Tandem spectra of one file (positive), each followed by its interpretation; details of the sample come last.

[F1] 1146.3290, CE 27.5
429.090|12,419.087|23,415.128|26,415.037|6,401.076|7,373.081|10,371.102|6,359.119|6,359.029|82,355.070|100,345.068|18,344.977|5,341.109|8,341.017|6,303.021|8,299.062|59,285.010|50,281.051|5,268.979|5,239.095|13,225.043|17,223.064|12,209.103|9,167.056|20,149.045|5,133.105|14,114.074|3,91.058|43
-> Reads as siloxane background ion. Confidence 0.95. Elutes at 11.9 min.

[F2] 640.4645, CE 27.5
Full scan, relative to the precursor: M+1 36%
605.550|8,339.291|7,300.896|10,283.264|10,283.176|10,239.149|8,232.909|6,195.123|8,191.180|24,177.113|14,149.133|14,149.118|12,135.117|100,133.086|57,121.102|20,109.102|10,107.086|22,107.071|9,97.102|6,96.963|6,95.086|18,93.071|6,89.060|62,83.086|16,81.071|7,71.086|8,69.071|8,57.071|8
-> Tentative composition C32H66NO11+. The call may need more than this one scan. Confidence 0.79. Elutes at 11.9 min.
Assigned peaks: 339.291: C21H39O3+ | 283.264: C18H35O2+ | 283.176: C12H27O7+ | 239.149: C10H23O6+ | 195.123: C8H19O5+ | 191.180: C14H23+ | 177.113: C8H17O4+ | 133.086: C6H13O3+ | 109.102: C8H13+ | 107.086: C8H11+ | 107.071: C4H11O3+ | 97.102: C7H13+ | 95.086: C7H11+ | 93.071: C7H9+ | 89.060: C4H9O2+ | 83.086: C6H11+ | 81.071: C6H9+ | 71.086: C5H11+ | 69.071: C5H9+ | 57.071: C4H9+

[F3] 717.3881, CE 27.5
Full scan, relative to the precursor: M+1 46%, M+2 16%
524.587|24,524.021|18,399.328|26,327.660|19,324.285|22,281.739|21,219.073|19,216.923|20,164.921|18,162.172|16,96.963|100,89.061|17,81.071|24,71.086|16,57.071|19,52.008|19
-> By mass alone: 162.172 C6H20N5+, 89.061 C4H9O2+, 81.071 C6H9+, 71.086 C5H11+, 57.071 C4H9+. Possible markers: 89.061 (polyethylene glycol unit). Formula: undetermined. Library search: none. Elutes at 12.0 min.

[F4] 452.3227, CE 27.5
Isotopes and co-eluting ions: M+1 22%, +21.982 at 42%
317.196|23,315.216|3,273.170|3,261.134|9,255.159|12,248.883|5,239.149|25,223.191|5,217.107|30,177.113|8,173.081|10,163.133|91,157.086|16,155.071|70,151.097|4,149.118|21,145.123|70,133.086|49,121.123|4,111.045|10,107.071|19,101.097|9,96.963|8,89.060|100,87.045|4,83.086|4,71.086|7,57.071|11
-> [M+NH4]+ of C22H42O8, probably Bis[2-(2-butoxyethoxy)ethyl] hexandioate, CCCCOCCOCCOC(=O)CCCCC(=O)OCCOCCOCCCC. Confidence 0.72. Elutes at 12.1 min.
Assigned peaks: 239.149: C10H23O6+ | 217.107: C10H17O5+ | 177.113: C8H17O4+ | 173.081: C8H13O4+ | 163.133: C8H19O3+ | 157.086: C8H13O3+ | 155.071: C8H11O3+ | 145.123: C8H17O2+ | 133.086: C6H13O3+ | 111.045: C6H7O2+ | 107.071: C4H11O3+ | 101.097: C6H13O+ | 89.060: C4H9O2+ | 87.045: C4H7O2+ | 83.086: C6H11+ | 71.086: C5H11+ | 57.071: C4H9+
Possible structures for C22H42O8 [M+NH4]+ (probability): Bis[2-(2-butoxyethoxy)ethyl] hexandioate, CCCCOCCOCCOC(=O)CCCCC(=O)OCCOCCOCCCC: 72% | other: 28%

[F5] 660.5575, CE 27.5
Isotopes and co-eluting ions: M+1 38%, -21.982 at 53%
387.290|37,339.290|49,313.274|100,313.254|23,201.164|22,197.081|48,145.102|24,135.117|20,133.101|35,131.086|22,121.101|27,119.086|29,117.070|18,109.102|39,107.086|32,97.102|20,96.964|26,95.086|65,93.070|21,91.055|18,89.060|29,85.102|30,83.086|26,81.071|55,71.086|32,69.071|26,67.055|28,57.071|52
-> Tentative composition C41H74NO5+. Elutes at 12.0 min.
Assigned peaks: 339.290: C21H39O3+ | 313.274: C19H37O3+ | 313.254: C22H33O+ | 201.164: C15H21+ | 197.081: C10H13O4+ | 145.102: C11H13+ | 133.101: C10H13+ | 131.086: C10H11+ | 119.086: C9H11+ | 117.070: C9H9+ | 109.102: C8H13+ | 107.086: C8H11+ | 97.102: C7H13+ | 95.086: C7H11+ | 93.070: C7H9+ | 91.055: C7H7+ | 85.102: C6H13+ | 83.086: C6H11+ | 81.071: C6H9+ | 71.086: C5H11+ | 69.071: C5H9+ | 67.055: C5H7+ | 57.071: C4H9+

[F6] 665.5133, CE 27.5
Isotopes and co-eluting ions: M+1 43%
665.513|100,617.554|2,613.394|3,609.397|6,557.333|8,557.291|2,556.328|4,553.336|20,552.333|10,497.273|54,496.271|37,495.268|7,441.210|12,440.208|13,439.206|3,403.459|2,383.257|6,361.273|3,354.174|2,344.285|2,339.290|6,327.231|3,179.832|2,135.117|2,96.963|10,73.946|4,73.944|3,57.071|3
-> The ion is C41H70NaO5+. Another ion of the same compound would help confirm this. Much of the strong signal is not assigned to this ion. Elutes at 11.9 min.

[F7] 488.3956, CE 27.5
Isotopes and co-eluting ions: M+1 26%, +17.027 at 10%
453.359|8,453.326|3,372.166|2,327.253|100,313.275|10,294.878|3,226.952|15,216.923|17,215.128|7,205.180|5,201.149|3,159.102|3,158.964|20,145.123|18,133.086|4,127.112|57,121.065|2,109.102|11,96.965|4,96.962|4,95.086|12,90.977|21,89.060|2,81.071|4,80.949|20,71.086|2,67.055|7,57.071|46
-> Tentative composition C27H54NO6+. Elutes at 12.0 min.
Assigned peaks: 453.359: C27H49O5+ (H2O + NH3 lost) | 327.253: C19H35O4+ | 313.275: C19H37O3+ | 215.128: C11H19O4+ | 205.180: C11H25O3+ | 145.123: C8H17O2+ | 127.112: C8H15O+ | 109.102: C8H13+ | 95.086: C7H11+ | 67.055: C5H7+ | 57.071: C4H9+

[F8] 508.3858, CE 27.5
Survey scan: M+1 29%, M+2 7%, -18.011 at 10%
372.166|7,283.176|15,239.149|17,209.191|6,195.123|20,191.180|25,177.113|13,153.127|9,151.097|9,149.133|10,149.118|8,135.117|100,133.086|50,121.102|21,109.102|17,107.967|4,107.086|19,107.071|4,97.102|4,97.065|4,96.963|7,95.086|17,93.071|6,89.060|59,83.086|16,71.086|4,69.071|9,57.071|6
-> Ion C26H54NO8+, likely [M+NH4]+ of C26H50O8; structure open. Confidence 0.77. Elutes at 12.0 min.
Assigned peaks: 283.176: C12H27O7+ | 239.149: C10H23O6+ | 209.191: C14H25O+ | 195.123: C8H19O5+ | 191.180: C14H23+ | 177.113: C8H17O4+ | 153.127: C10H17O+ | 151.097: C6H15O4+ | 133.086: C6H13O3+ | 109.102: C8H13+ | 107.086: C8H11+ | 107.071: C4H11O3+ | 97.065: C6H9O+ | 95.086: C7H11+ | 93.071: C7H9+ | 89.060: C4H9O2+ | 83.086: C6H11+ | 71.086: C5H11+ | 69.071: C5H9+ | 57.071: C4H9+

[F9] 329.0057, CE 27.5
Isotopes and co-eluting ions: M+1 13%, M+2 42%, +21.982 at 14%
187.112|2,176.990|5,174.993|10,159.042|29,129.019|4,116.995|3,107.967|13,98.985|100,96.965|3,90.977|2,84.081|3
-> Tentative composition C9H19Cl3O4P+. What was isolated is the M+2 isotope of that ion. Elutes at 11.9 min.

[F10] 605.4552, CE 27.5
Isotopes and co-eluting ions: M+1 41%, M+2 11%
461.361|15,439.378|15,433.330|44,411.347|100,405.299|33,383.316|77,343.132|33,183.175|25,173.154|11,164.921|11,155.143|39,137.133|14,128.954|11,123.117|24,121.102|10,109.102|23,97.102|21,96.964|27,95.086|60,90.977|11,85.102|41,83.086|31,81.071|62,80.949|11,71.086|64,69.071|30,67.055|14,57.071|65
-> The ion is C35H66KO5+. Likely class: Glycerolipids. Another ion of the same compound would help confirm this. Confidence 0.96. Elutes at 12.0 min.
Assigned peaks: 383.316: C23H43O4+ | 183.175: C12H23O+ | 173.154: C10H21O2+ | 155.143: C10H19O+ | 137.133: C10H17+ | 109.102: C8H13+ | 97.102: C7H13+ | 95.086: C7H11+ | 85.102: C6H13+ | 83.086: C6H11+ | 81.071: C6H9+ | 71.086: C5H11+ | 69.071: C5H9+ | 67.055: C5H7+ | 57.071: C4H9+

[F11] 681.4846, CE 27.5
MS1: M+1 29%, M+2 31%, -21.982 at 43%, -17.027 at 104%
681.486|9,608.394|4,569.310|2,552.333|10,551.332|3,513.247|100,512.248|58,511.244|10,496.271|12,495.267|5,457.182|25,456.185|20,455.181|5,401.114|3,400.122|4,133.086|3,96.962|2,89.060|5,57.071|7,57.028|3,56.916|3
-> The ion is C41H70KO5+. Another ion of the same compound would help confirm this. Much of the strong signal is not assigned to this ion. Elutes at 12.0 min.

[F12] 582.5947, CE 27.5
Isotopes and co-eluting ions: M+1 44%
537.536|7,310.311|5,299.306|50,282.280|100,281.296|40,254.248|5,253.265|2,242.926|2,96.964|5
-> Tentatively N-[2-(hexadecanoylamino)ethyl]octadecanamide, CCCCCCCCCCCCCCCCCC(=O)NCCNC(=O)CCCCCCCCCCCCCCC or a related isomer (C36H72N2O2, [M+NH4]+). Confidence 0.65. Elutes at 11.8 min.
Assigned peaks: 537.536: C34H69N2O2+ (C2H7N lost) | 299.306: C18H39N2O+ | 282.280: C18H36NO+ | 281.296: C18H37N2+
Possible structures for C36H72N2O2 [M+NH4]+ (probability): N-[2-(hexadecanoylamino)ethyl]octadecanamide, CCCCCCCCCCCCCCCCCC(=O)NCCNC(=O)CCCCCCCCCCCCCCC: 65% | other: 35%

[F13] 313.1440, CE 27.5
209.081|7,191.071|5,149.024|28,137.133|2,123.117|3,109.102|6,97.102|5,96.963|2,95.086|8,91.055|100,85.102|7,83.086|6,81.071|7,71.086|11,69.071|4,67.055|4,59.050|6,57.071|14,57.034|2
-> Likely Benzyl butyl phthalate, CCCCOC(=O)c1ccccc1C(=O)OCc1ccccc1 or a close isomer (C19H20O4, [M+H]+). Confidence 0.88. The spectrum may be mixed. Elutes at 12.0 min.
Assigned peaks: 209.081: C11H13O4+ | 191.071: C11H11O3+ | 149.024: C8H5O3+ | 109.102: C8H13+ | 97.102: C7H13+ | 95.086: C7H11+ | 91.055: C7H7+ | 85.102: C6H13+ | 83.086: C6H11+ | 81.071: C6H9+ | 71.086: C5H11+ | 67.055: C5H7+ | 59.050: C3H7O+ | 57.071: C4H9+
Possible structures for C19H20O4 [M+H]+ (probability): Benzyl butyl phthalate, CCCCOC(=O)c1ccccc1C(=O)OCc1ccccc1: 88% | other: 12%

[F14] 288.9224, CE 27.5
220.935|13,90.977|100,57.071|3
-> Reads as inorganic or metal-containing ion. Confidence 0.80. Elutes at 11.8 min.

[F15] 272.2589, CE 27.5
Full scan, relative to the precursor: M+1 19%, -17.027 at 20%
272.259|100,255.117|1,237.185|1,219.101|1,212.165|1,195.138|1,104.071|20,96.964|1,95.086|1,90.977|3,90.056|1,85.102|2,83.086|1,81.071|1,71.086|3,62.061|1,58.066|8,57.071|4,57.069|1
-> Tentatively 2-(Dodecyldimethylammonio)acetate, CCCCCCCCCCCC[N+](C)(C)CC(=O)[O-] or a related isomer (C16H33NO2, [M+H]+). Confidence 0.68. Elutes at 11.9 min.
Assigned peaks: 272.259: precursor | 104.071: C4H10NO2+ | 95.086: C7H11+ | 90.056: C3H8NO2+ | 85.102: C6H13+ | 83.086: C6H11+ | 81.071: C6H9+ | 71.086: C5H11+ | 58.066: C3H8N+ | 57.071: C4H9+
Possible structures for C16H33NO2 [M+H]+ (probability): 2-(Dodecyldimethylammonio)acetate, CCCCCCCCCCCC[N+](C)(C)CC(=O)[O-]: 68% | other: 32%

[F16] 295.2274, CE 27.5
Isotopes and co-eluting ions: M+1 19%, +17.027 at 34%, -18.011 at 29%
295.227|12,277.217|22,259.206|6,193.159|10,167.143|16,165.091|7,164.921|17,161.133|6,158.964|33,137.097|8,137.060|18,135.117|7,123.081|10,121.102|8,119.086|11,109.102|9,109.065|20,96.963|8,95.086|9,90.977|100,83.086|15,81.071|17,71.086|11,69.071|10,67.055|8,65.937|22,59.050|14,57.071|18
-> Ion C18H31O3+, likely [M+H]+ of C18H30O3; structure open. Confidence 0.73. Elutes at 11.9 min.
Assigned peaks: 295.227: precursor | 277.217: C18H29O2+ (H2O lost) | 259.206: C18H27O+ (2 H2O lost) | 193.159: C13H21O+ | 167.143: C11H19O+ | 165.091: C10H13O2+ | 161.133: C12H17+ | 137.097: C9H13O+ | 137.060: C8H9O2+ | 123.081: C8H11O+ | 119.086: C9H11+ | 109.102: C8H13+ | 109.065: C7H9O+ | 95.086: C7H11+ | 83.086: C6H11+ | 81.071: C6H9+ | 71.086: C5H11+ | 69.071: C5H9+ | 67.055: C5H7+ | 59.050: C3H7O+ | 57.071: C4H9+

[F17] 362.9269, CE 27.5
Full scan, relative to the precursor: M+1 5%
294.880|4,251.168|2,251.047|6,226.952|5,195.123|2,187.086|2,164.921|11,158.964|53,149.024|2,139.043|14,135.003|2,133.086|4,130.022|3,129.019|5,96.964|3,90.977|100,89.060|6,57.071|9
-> Reads as salt cluster ion (C5H5O10Na6+). Confidence 0.94. Elutes at 12.0 min.

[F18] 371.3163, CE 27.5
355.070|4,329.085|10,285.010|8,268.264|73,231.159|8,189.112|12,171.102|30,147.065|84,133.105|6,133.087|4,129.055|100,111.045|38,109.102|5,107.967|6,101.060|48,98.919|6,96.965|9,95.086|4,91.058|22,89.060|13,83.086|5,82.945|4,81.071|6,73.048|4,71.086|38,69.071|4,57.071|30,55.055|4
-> [M+H]+ of C22H42O4; best candidate, uncertain: Di(2-ethylhexyl) adipate, CCCCC(CC)COC(=O)CCCCC(=O)OCC(CC)CCCC. Confidence 0.67. The spectrum may be mixed. Elutes at 12.0 min.
Assigned peaks: 231.159: C12H23O4+ | 189.112: C9H17O4+ | 171.102: C9H15O3+ | 147.065: C6H11O4+ | 129.055: C6H9O3+ | 111.045: C6H7O2+ | 109.102: C8H13+ | 101.060: C5H9O2+ | 83.086: C6H11+ | 81.071: C6H9+ | 71.086: C5H11+ | 57.071: C4H9+
Possible structures for C22H42O4 [M+H]+ (probability): Di(2-ethylhexyl) adipate, CCCCC(CC)COC(=O)CCCCC(=O)OCC(CC)CCCC: 67% | Dioctyl adipate, CCCCCCCCOC(=O)CCCCC(=O)OCCCCCCCC: 8% | other: 25%

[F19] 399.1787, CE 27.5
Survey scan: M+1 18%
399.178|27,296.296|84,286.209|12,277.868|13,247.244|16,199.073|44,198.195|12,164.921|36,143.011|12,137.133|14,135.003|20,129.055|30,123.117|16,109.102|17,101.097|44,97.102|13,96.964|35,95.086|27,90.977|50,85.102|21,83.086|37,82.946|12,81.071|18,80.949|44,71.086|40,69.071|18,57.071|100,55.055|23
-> [M+K]+ of C18H32O7, probably Tributyl citrate, CCCCOC(=O)CC(O)(CC(=O)OCCCC)C(=O)OCCCC. Another ion of the same compound would help confirm this. Confidence 0.77. Elutes at 11.9 min.
Assigned peaks: 399.178: precursor | 199.073: C8H16KO3+ | 143.011: C4H8KO3+ | 137.133: C10H17+ | 129.055: C6H9O3+ | 109.102: C8H13+ | 101.097: C6H13O+ | 97.102: C7H13+ | 95.086: C7H11+ | 85.102: C6H13+ | 83.086: C6H11+ | 81.071: C6H9+ | 71.086: C5H11+ | 69.071: C5H9+ | 57.071: C4H9+ | 55.055: C4H7+

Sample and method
Sample origin: Homo sapiens
Acquired on: Thermo Q Exactive Orbitrap
Extract: hexane phase (neutral lipids)
Clinical group: healthy
Material: adipose tissue
Sample: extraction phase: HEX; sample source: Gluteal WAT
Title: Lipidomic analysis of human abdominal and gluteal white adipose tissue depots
